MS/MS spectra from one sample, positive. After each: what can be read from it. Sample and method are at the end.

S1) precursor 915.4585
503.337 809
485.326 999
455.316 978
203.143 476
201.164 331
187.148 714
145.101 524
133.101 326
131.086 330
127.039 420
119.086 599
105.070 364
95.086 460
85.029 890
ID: Best ion formula, uncertain: C45H71O19+. Estimated probability 0.82. Collision energy 27.5.
Peak assignments: m/z 85.029 C4H5O2+ | m/z 95.086 C7H11+ | m/z 105.070 C8H9+ | m/z 119.086 C9H11+ | m/z 127.039 C6H7O3+ | m/z 131.086 C10H11+ | m/z 133.101 C10H13+ | m/z 145.101 C11H13+ | m/z 187.148 C14H19+ | m/z 201.164 C15H21+ | m/z 203.143 C14H19O+ | m/z 455.316 C29H43O4+ | m/z 485.326 C30H45O5+ | m/z 503.337 C30H47O6+

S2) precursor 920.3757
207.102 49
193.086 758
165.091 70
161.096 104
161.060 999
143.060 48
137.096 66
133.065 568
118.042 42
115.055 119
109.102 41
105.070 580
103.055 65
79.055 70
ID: Best ion formula, uncertain: C41H62NO22+. Estimated probability 0.54. Collision energy 27.5.
Peak assignments: m/z 79.055 C6H7+ | m/z 103.055 C8H7+ | m/z 105.070 C8H9+ | m/z 109.102 C8H13+ | m/z 115.055 C9H7+ | m/z 133.065 C9H9O+ | m/z 137.096 C9H13O+ | m/z 161.060 C10H9O2+ | m/z 161.096 C11H13O+ | m/z 165.091 C10H13O2+ | m/z 193.086 C11H13O3+ | m/z 207.102 C12H15O3+

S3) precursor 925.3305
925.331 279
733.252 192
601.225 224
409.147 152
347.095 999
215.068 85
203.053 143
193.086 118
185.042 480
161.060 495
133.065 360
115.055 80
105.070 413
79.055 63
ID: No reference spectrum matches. Formula: undetermined. Losses from the precursor: C12H20O10 to 601.225. Small ions: 115.055 C9H7+, 105.070 C8H9+. Collision energy 27.5.

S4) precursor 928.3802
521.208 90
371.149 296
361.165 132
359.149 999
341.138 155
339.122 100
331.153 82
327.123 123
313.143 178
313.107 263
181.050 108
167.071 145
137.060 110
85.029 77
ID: Ion C43H62NO21+, likely [M+NH4]+ of C43H58O21; structure open. Estimated probability 0.87. Collision energy 27.5.
Peak assignments: m/z 85.029 C4H5O2+ | m/z 137.060 C8H9O2+ | m/z 167.071 C9H11O3+ | m/z 181.050 C9H9O4+ | m/z 313.143 C19H21O4+ | m/z 327.123 C19H19O5+ | m/z 339.122 C20H19O5+ | m/z 341.138 C20H21O5+ | m/z 359.149 C20H23O6+ | m/z 361.165 C20H25O6+ | m/z 371.149 C21H23O6+ | m/z 521.208 C19H37O16+

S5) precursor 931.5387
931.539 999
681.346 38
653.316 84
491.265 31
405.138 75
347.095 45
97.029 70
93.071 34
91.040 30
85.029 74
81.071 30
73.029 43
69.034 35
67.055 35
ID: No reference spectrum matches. Formula: undetermined. Small ions: 97.029 C5H5O2+, 85.029 C4H5O2+. Collision energy 27.5.

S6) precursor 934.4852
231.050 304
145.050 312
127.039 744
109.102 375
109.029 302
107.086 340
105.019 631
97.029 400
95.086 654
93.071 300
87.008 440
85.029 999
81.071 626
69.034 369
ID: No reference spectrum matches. Formula: undetermined. Small ions: 145.050 C6H9O4+, 127.039 C6H7O3+, 109.102 C8H13+, 109.029 C6H5O2+, 107.086 C8H11+, 105.019 C3H5O4+, 97.029 C5H5O2+, 95.086 C7H11+, 93.071 C7H9+, 87.008 C3H3O3+, 85.029 C4H5O2+. Collision energy 27.5.

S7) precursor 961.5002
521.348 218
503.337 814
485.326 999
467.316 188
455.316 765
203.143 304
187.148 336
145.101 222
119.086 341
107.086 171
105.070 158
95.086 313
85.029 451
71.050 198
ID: [M+H]+ of C47H76O20; a weak lead is Platycoside F, CC1OC(OC2C(OC(=O)C34CCC(C)(C)CC3C3=CCC5C6(C)CC(O)C(OC7OC(CO)C(O)C(O)C7O)C(CO)(CO)C6CCC5(C)C3(C)CC4O)OCC(O)C2O)C(O)C(O)C1O or something close to it. Estimated probability 0.51. Collision energy 27.5.
Peak assignments: m/z 71.050 C4H7O+ | m/z 85.029 C4H5O2+ | m/z 95.086 C7H11+ | m/z 105.070 C8H9+ | m/z 107.086 C8H11+ | m/z 119.086 C9H11+ | m/z 145.101 C11H13+ | m/z 187.148 C14H19+ | m/z 203.143 C14H19O+ | m/z 455.316 C29H43O4+ | m/z 467.316 C30H43O4+ | m/z 485.326 C30H45O5+ | m/z 503.337 C30H47O6+

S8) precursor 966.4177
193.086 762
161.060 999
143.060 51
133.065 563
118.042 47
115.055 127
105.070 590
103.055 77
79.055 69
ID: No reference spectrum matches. Formula: undetermined. Small ions: 143.060 C9H7N2+, 115.055 C9H7+, 105.070 C8H9+, 103.055 C8H7+, 79.055 C6H7+. Collision energy 27.5.

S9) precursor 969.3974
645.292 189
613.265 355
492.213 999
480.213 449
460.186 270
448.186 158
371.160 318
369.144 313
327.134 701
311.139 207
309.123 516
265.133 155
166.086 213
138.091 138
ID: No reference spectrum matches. Formula: undetermined. Losses from the precursor: C12H20O10 to 645.292. Small ions: 138.091 C8H12NO+. Collision energy 27.5.

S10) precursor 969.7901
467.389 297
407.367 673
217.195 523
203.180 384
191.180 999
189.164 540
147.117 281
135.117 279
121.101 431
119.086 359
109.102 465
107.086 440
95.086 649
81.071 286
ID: Best ion formula, uncertain: C64H105O6+. Collision energy 27.5.
Peak assignments: m/z 81.071 C6H9+ | m/z 95.086 C7H11+ | m/z 107.086 C8H11+ | m/z 109.102 C8H13+ | m/z 119.086 C9H11+ | m/z 121.101 C9H13+ | m/z 135.117 C10H15+ | m/z 147.117 C11H15+ | m/z 189.164 C14H21+ | m/z 191.180 C14H23+ | m/z 203.180 C15H23+ | m/z 217.195 C16H25+ | m/z 407.367 C30H47+ | m/z 467.389 C32H51O2+

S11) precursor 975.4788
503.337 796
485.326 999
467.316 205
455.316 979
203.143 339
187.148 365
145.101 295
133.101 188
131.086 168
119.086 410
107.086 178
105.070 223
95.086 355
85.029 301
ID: Best ion formula, uncertain: C47H75O21+. Estimated probability 0.61. Collision energy 27.5.
Peak assignments: m/z 85.029 C4H5O2+ | m/z 95.086 C7H11+ | m/z 105.070 C8H9+ | m/z 107.086 C8H11+ | m/z 119.086 C9H11+ | m/z 131.086 C10H11+ | m/z 133.101 C10H13+ | m/z 145.101 C11H13+ | m/z 187.148 C14H19+ | m/z 203.143 C14H19O+ | m/z 455.316 C29H43O4+ | m/z 467.316 C30H43O4+ | m/z 485.326 C30H45O5+ | m/z 503.337 C30H47O6+

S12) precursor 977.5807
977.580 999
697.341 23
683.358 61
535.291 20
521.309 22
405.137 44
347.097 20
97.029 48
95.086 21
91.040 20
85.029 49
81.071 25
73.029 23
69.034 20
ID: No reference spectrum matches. Formula: undetermined. Small ions: 97.029 C5H5O2+, 95.086 C7H11+, 85.029 C4H5O2+. Collision energy 27.5.

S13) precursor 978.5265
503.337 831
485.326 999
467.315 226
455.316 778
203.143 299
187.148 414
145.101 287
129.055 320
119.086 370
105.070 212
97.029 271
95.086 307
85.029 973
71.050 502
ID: Ion C47H80NO20+, likely [M+NH4]+ of C47H76O20; structure open. Estimated probability 0.82. Collision energy 27.5.
Chance of each structure for C47H76O20 [M+NH4]+: Platycoside F, CC1OC(OC2C(OC(=O)C34CCC(C)(C)CC3C3=CCC5C6(C)CC(O)C(OC7OC(CO)C(O)C(O)C7O)C(CO)(CO)C6CCC5(C)C3(C)CC4O)OCC(O)C2O)C(O)C(O)C1O, p=38% | CC1OC(OC2C(OC(=O)C34CCC(C)(C)CC3C3=CCC5C6(C)CC(O)C(OC7OC(CO)C(O)C(O)C7O)C(C)(CO)C6C(O)CC5(C)C3(C)CC4O)OCC(O)C2O)C(O)C(O)C1O, p=5% | none of these, p=57%
Peak assignments: m/z 71.050 C4H7O+ | m/z 85.029 C4H5O2+ | m/z 95.086 C7H11+ | m/z 97.029 C5H5O2+ | m/z 105.070 C8H9+ | m/z 119.086 C9H11+ | m/z 129.055 C6H9O3+ | m/z 145.101 C11H13+ | m/z 187.148 C14H19+ | m/z 203.143 C14H19O+ | m/z 455.316 C29H43O4+ | m/z 467.315 C30H43O4+ | m/z 485.326 C30H45O5+ | m/z 503.337 C30H47O6+

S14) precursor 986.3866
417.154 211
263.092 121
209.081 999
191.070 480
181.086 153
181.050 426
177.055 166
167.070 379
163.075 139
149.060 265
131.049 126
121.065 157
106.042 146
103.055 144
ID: Ion C45H64NO23+, likely [M+NH4]+ of C45H60O23; structure open. Class: Lignan glycosides. Estimated probability 0.89. Collision energy 27.5.
Peak assignments: m/z 103.055 C8H7+ | m/z 106.042 C7H6O+• | m/z 121.065 C8H9O+ | m/z 131.049 C9H7O+ | m/z 149.060 C9H9O2+ | m/z 163.075 C10H11O2+ | m/z 167.070 C9H11O3+ | m/z 177.055 C10H9O3+ | m/z 181.050 C9H9O4+ | m/z 181.086 C10H13O3+ | m/z 191.070 C11H11O3+ | m/z 209.081 C11H13O4+ | m/z 263.092 C14H15O5+ | m/z 417.154 C22H25O8+

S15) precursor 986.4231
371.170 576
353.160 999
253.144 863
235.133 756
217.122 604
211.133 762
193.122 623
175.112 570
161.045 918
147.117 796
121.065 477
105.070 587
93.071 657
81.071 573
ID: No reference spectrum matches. Formula: undetermined. Small ions: 161.045 C6H9O5+, 147.117 C11H15+, 121.065 C8H9O+, 105.070 C8H9+, 93.071 C7H9+, 81.071 C6H9+. Collision energy 27.5.

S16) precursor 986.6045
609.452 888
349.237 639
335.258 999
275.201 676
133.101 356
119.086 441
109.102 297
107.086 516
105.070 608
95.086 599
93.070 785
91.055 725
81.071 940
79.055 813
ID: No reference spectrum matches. Formula: undetermined. Small ions: 133.101 C10H13+, 119.086 C9H11+, 109.102 C8H13+, 107.086 C8H11+, 105.070 C8H9+, 95.086 C7H11+, 93.070 C7H9+, 91.055 C7H7+, 81.071 C6H9+, 79.055 C6H7+. Commonly read as 91.055 (benzyl or tropylium), though other structures fit. Collision energy 27.5.

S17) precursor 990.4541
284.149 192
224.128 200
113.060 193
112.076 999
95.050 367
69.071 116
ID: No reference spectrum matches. Formula: undetermined. Small ions: 113.060 C6H9O2+, 112.076 C6H10NO+, 95.050 C6H7O+. Collision energy 27.5.

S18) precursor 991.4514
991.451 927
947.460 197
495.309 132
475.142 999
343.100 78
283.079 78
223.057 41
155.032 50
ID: Best ion formula, uncertain: C48H72NaO20+. Estimated probability 0.83. Collision energy 27.5.
Peak assignments: m/z 155.032 C5H8NaO4+ | m/z 223.057 C9H12NaO5+ | m/z 283.079 C11H16NaO7+ | m/z 475.142 C18H28NaO13+ | m/z 495.309 C29H44NaO5+ | m/z 991.451 C48H72NaO20+ (precursor)

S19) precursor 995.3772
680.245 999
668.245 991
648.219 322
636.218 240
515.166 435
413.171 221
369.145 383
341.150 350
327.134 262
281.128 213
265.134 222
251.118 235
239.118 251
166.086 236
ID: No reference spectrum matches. Formula: undetermined. Collision energy 27.5.

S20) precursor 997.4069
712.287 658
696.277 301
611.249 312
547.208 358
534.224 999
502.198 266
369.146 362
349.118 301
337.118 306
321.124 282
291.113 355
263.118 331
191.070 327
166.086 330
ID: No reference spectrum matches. Formula: undetermined. Collision energy 27.5.

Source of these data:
Species named by the depositors: Platycodon grandiflorus
Acquired on: Q Exactive
Data set: Reference metabolome of Platycodon grandiflorus, several tissues, redundant spectra removed
